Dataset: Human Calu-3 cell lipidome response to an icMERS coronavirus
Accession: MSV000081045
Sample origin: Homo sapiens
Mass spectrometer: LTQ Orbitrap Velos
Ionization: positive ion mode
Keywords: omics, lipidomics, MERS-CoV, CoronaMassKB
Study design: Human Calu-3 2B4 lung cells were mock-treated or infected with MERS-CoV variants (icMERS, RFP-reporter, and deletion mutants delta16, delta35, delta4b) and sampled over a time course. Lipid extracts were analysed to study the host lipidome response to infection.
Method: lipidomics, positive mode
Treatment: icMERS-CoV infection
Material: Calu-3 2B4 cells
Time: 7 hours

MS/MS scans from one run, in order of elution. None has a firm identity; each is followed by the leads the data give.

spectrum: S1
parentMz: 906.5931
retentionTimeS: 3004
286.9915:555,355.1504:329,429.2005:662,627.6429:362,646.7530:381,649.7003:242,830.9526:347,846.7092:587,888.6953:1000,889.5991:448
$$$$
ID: Ion formula probably C47H87NO13P+. What was isolated is the M+2 isotope of that ion.

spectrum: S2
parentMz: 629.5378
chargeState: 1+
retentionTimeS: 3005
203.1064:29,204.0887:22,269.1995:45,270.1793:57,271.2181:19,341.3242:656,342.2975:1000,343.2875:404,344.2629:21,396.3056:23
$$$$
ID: Ion formula probably C41H71O4+. What was isolated is the M+2 isotope of that ion.

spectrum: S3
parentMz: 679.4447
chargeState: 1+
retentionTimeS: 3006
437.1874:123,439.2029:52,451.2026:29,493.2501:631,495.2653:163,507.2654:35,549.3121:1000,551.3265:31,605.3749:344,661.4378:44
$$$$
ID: Candidate ion formulas, none certain: C42H64O5P+ (100% of fragment height); C32H63N4O11+ (100% of fragment height).

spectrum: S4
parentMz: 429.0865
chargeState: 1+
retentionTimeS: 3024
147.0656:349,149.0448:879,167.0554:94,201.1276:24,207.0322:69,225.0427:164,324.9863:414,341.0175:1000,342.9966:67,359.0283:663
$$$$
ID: Likely siloxane background ion. (p = 0.95)

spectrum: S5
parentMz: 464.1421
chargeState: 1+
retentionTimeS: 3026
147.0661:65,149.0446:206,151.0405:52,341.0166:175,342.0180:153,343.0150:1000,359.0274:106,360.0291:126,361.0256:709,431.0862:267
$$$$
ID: By mass alone: 149.0446 C5H9O5+, 147.0661 C7H7N4+.

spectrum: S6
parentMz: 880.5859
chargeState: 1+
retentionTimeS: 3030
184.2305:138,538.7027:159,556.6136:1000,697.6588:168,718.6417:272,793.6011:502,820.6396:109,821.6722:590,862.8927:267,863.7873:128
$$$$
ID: Ion formula probably C45H87NO13P+. This scan alone may not settle the call.

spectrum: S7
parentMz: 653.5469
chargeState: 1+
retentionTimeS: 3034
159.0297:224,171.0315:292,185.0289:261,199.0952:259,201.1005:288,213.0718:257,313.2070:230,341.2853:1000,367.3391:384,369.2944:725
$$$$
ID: Ion formula C43H73O4+; adduct and structure open. This scan alone may not settle the call. Some main peaks are unassigned, so the spectrum may be mixed.

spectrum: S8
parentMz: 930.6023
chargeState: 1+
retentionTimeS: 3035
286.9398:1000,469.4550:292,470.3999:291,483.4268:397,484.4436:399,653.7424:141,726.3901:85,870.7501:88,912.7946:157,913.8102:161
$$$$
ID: Ion formula probably C49H89NO13P+.

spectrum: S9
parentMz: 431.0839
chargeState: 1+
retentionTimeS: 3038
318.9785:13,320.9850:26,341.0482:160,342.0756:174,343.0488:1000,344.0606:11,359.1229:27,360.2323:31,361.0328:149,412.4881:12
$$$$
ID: Candidate ion formulas, none certain: C15H19N4O9S+ (80% of fragment height).

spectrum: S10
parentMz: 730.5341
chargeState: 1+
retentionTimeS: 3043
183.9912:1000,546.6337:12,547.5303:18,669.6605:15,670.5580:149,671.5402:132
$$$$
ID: Ion formula probably C40H77NO8P+. Likely class: Glycerophospholipids. (p = 0.86).
Peak formulas, by exact mass: m/z 183.9912 C7H5O4P+•

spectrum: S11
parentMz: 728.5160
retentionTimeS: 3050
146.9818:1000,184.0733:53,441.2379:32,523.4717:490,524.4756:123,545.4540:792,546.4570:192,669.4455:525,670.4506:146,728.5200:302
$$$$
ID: Ion C38H76NNaO8P+, likely [M+Na]+ of C38H76NO8P; structure open. Likely class: Glycerophospholipids. (p = 0.89).
Peak formulas, by exact mass: m/z 146.9818 C2H5NaO4P+; m/z 523.4717 C33H63O4+; m/z 669.4455 C35H67NaO8P+ (C3H9N lost); m/z 728.5200 C38H76NNaO8P+ precursor

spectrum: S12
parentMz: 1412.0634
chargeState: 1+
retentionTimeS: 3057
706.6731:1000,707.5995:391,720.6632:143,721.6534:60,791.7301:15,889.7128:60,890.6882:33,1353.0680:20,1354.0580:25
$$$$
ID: Ion formula probably C76H153N2O16P2+. This ion alone may not settle the call. Some main peaks are unassigned, so the spectrum may be mixed.

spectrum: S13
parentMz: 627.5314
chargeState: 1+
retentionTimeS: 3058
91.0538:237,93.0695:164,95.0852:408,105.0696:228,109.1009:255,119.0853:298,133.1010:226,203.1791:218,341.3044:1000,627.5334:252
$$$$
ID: Ion formula probably C41H71O4+.
Peak formulas, by exact mass: m/z 91.0538 C7H7+; m/z 93.0695 C7H9+; m/z 95.0852 C7H11+; m/z 105.0696 C8H9+; m/z 109.1009 C8H13+; m/z 119.0853 C9H11+; m/z 133.1010 C10H13+; m/z 203.1791 C15H23+; m/z 341.3044 C21H41O3+; m/z 627.5334 C41H71O4+ precursor

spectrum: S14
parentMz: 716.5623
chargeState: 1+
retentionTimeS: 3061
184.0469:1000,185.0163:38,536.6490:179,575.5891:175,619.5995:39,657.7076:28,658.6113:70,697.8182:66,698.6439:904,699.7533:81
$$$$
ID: Ion formula probably C40H78NO9+. This scan alone may not settle the call.

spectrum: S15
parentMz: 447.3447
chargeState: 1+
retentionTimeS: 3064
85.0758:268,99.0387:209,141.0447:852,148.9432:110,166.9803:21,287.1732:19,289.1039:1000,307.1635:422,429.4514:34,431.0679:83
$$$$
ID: Ion formula probably C28H47O4+. This scan alone may not settle the call. Some main peaks are unassigned, so the spectrum may be mixed.

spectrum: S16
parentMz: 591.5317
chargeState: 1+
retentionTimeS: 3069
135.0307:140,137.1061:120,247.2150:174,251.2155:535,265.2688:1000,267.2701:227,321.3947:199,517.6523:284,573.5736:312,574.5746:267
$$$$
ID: Ion formula probably C38H71O4+. This scan alone may not settle the call.

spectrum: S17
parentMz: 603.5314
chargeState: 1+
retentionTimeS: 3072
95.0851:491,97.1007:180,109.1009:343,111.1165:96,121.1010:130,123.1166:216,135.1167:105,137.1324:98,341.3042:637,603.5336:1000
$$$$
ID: Ion C39H71O4+, likely [M+H-H2O]+ of C39H72O5; structure open. Likely class: Glycerolipids. (p = 0.89).
Peak formulas, by exact mass: m/z 95.0851 C7H11+; m/z 97.1007 C7H13+; m/z 109.1009 C8H13+; m/z 111.1165 C8H15+; m/z 121.1010 C9H13+; m/z 123.1166 C9H15+; m/z 135.1167 C10H15+; m/z 137.1324 C10H17+; m/z 341.3042 C21H41O3+; m/z 603.5336 C39H71O4+ precursor

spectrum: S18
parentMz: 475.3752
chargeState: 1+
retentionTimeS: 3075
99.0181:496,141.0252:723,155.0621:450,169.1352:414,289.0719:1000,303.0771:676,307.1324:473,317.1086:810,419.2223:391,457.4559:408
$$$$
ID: Ion formula C30H51O4+; adduct and structure open. This scan alone may not settle the call. Some main peaks are unassigned, so the spectrum may be mixed.

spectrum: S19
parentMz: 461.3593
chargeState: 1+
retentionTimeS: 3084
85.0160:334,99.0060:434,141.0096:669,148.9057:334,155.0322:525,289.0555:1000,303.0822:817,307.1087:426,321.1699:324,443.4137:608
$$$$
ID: Ion formula C29H49O4+; adduct and structure open. This scan alone may not settle the call. Some main peaks are unassigned, so the spectrum may be mixed.

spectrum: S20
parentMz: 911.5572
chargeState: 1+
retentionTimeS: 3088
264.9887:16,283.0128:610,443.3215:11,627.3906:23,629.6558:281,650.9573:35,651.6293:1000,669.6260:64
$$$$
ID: Ion C47H85NaO13P+, likely [M+Na]+ of C47H85O13P; structure open. This scan alone may not settle the call. (p = 0.75).
Peak formulas, by exact mass: m/z 651.6293 C42H83O4+

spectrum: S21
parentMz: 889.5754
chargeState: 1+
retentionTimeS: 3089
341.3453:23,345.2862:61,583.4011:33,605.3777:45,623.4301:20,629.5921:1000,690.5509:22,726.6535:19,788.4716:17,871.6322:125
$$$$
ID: Ion formula probably C47H86O13P+. This scan alone may not settle the call.

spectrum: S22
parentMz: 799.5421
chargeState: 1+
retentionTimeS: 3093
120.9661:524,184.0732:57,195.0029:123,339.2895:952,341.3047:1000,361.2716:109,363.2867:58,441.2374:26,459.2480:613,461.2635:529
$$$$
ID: Ion formula probably C42H81NaO10P+.
Peak formulas, by exact mass: m/z 195.0029 C3H9NaO6P+; m/z 339.2895 C21H39O3+; m/z 341.3047 C21H41O3+; m/z 361.2716 C21H38NaO3+; m/z 363.2867 C21H40NaO3+; m/z 459.2480 C21H41NaO7P+; m/z 461.2635 C21H43NaO7P+

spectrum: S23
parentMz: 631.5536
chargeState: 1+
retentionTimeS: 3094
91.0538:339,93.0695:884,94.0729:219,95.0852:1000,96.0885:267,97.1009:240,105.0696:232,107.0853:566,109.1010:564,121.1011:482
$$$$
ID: By mass alone: 121.1011 C9H13+, 109.1010 C8H13+, 107.0853 C8H11+, 105.0696 C8H9+, 97.1009 C7H13+, 95.0852 C7H11+, 93.0695 C7H9+, 91.0538 C7H7+. Often a marker: 91.0538 (benzyl or tropylium); isomers are possible. Candidate ion formulas, none certain: C43H71N2O+ (80% of fragment height).

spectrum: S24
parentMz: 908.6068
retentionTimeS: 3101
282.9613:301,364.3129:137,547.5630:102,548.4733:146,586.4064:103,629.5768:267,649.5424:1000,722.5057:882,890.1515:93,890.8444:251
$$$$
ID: Ion formula probably C47H89NO13P+. What was isolated is the M+2 isotope of that ion. (p = 0.61)

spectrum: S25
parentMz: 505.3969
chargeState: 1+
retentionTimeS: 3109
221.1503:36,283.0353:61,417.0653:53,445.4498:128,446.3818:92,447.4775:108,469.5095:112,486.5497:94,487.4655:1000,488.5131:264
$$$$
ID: Likely siloxane background ion. This scan alone may not settle the call. (p = 0.93)

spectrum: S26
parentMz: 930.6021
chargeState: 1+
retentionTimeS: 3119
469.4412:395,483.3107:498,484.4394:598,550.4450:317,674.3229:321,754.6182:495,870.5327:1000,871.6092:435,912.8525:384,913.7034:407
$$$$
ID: Ion formula probably C49H89NO13P+.

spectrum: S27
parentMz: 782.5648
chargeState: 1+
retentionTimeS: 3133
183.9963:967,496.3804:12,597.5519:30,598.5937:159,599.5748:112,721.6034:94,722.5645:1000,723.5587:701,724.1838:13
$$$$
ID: Ion formula probably C44H81NO8P+.

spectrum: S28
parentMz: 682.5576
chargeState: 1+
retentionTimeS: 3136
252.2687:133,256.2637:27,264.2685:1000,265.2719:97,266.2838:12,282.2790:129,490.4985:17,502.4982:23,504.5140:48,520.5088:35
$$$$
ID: Probably HexCer 34:1;O2, C40H77NO8, as [M+H-H2O]+. (p = 0.81).
Peak formulas, by exact mass: m/z 252.2687 C17H34N+; m/z 264.2685 C18H34N+; m/z 282.2790 C18H36NO+; m/z 504.5140 C34H66NO+

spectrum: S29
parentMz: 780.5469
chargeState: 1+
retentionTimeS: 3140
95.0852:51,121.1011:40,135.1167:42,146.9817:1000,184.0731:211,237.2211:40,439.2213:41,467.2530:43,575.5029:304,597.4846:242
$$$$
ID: Ion C42H80NNaO8P+, likely [M+Na]+ of C42H80NO8P; structure open. Likely class: Glycerophospholipids. (p = 0.81).
Peak formulas, by exact mass: m/z 95.0852 C7H11+; m/z 135.1167 C10H15+; m/z 146.9817 C2H5NaO4P+; m/z 237.2211 C16H29O+; m/z 439.2213 C21H37NaO6P+; m/z 467.2530 C23H41NaO6P+; m/z 575.5029 C37H67O4+

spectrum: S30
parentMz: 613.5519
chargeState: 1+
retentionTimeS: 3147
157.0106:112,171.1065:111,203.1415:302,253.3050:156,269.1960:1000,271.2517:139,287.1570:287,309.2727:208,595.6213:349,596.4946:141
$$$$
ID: Ion formula probably C41H73O3+. This scan alone may not settle the call. Some main peaks are unassigned, so the spectrum may be mixed.
